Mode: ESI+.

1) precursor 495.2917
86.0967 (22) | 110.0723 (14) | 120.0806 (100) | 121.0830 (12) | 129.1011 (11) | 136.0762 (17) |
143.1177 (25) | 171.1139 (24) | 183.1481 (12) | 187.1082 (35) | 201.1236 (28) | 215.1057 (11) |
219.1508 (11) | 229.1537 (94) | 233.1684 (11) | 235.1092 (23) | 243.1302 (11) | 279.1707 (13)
Fragments with one fitting formula: 143.1177 C7H15N2O+, 86.0967 C5H12N+. Often a marker: 86.0967 (leucine or isoleucine immonium); isomers are possible. Retention time: 4.1 min.

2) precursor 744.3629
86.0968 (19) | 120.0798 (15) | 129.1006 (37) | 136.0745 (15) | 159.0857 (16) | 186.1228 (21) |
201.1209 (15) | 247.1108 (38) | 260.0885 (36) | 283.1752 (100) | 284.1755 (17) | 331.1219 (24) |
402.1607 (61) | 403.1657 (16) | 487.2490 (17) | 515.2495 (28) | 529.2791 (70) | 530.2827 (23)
Fragments with one fitting formula: 86.0968 C5H12N+. Often a marker: 86.0968 (leucine or isoleucine immonium); isomers are possible. Retention time: 4.1 min.

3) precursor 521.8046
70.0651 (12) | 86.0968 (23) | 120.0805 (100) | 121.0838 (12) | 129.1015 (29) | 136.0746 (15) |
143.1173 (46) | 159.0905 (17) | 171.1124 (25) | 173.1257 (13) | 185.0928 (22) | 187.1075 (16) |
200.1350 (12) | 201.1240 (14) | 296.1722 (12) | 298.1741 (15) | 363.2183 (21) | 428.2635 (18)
Fragments with one fitting formula: 171.1124 C8H15N2O2+, 159.0905 C10H11N2+, 143.1173 C7H15N2O+, 86.0968 C5H12N+, 70.0651 C4H8N+. Often a marker: 159.0905 (tryptophan immonium), 86.0968 (leucine or isoleucine immonium); isomers are possible. Retention time: 4.1 min.

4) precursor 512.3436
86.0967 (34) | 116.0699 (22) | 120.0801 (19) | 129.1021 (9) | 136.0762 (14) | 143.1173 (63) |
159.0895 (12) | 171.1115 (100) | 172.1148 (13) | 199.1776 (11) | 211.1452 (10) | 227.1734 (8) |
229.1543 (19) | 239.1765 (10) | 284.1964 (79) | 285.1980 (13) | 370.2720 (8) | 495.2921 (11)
C25H46N5O6+; most likely C25H45N5O6 as [M+H]+. No structure assigned. (p = 0.85). Retention time: 4.1 min.
Peak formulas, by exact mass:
  284.1964 = C14H26N3O3+
  229.1543 = C11H21N2O3+
  171.1115 = C8H15N2O2+
  143.1173 = C7H15N2O+
  136.0762 = C8H10NO+
  116.0699 = C5H10NO2+
  86.0967 = C5H12N+

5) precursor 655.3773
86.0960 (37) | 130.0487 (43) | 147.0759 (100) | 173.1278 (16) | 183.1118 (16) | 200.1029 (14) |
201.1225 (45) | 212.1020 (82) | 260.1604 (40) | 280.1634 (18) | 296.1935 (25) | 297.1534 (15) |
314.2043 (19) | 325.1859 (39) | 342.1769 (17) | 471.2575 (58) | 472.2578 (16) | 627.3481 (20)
Fragments with one fitting formula: 173.1278 C8H17N2O2+, 147.0759 C5H11N2O3+, 130.0487 C5H8NO3+, 86.0960 C5H12N+. Often a marker: 86.0960 (leucine or isoleucine immonium); isomers are possible. Retention time: 4.2 min.

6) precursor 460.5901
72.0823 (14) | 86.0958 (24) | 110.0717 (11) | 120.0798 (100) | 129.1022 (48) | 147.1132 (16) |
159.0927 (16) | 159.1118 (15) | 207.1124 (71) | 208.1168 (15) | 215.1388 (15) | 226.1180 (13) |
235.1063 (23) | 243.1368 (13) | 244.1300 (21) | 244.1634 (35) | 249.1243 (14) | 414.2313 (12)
Fragments with one fitting formula: 86.0958 C5H12N+. Often a marker: 86.0958 (leucine or isoleucine immonium); isomers are possible. Retention time: 4.2 min.

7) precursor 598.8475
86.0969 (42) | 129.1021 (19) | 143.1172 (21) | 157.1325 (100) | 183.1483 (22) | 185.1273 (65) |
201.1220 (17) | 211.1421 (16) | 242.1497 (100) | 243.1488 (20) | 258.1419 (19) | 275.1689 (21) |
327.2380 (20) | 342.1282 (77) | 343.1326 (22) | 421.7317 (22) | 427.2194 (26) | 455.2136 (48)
Fragments with one fitting formula: 86.0969 C5H12N+. Often a marker: 86.0969 (leucine or isoleucine immonium); isomers are possible. Retention time: 4.1 min.

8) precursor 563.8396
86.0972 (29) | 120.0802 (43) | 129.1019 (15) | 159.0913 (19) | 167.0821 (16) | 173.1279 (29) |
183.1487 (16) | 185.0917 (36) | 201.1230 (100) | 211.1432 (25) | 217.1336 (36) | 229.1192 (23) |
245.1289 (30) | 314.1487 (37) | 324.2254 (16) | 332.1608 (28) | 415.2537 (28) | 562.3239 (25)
Fragments with one fitting formula: 173.1279 C8H17N2O2+, 159.0913 C10H11N2+. Often a marker: 159.0913 (tryptophan immonium); isomers are possible. Retention time: 4.2 min.

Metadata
Source given for the study: food metagenome
Mass spectrometer: maXis
Method: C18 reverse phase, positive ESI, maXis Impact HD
Material: food
Extract: ethanol-water
Project: GFOP - Food - Plate1-26;28
